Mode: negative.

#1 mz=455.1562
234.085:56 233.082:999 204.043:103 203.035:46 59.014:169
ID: Best ion formula, uncertain: C21H27O11-. (p = 0.60). Energy setting: 27.5.
Annotated peaks: m/z 233.082 C13H13O4-; m/z 204.043 C11H8O4-•; m/z 203.035 C11H7O4-; m/z 59.014 C2H3O2-
Ranked candidates for C19H24O9 [M+CH3COO]-: 0.18 CCC(C)c1cc(=O)c2c(O)cc(OC3OC(CO)C(O)C(O)C3O)cc2o1; 0.82 not listed

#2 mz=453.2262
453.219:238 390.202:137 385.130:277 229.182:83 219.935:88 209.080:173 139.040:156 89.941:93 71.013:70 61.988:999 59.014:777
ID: By mass alone: 139.040 C7H7O3-, 71.013 C3H3O2-, 59.014 C2H3O2-. Energy setting: 27.5.

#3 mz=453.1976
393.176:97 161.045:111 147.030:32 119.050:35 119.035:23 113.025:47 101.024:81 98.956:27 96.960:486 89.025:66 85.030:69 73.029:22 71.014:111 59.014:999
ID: Best ion formula, uncertain: C19H33O12-. (p = 0.65). Energy setting: 27.5.
Annotated peaks: m/z 393.176 C17H29O10- loss of C2H4O2; m/z 161.045 C6H9O5-; m/z 113.025 C5H5O3-; m/z 101.024 C4H5O3-; m/z 89.025 C3H5O3-; m/z 85.030 C4H5O2-; m/z 71.014 C3H3O2-; m/z 59.014 C2H3O2-

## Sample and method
Organism listed for the study: Biancaea decapetala
MS platform: Q Exactive
Dataset: Reference metabolome of Biancaea decapetala, several tissues, redundant spectra removed
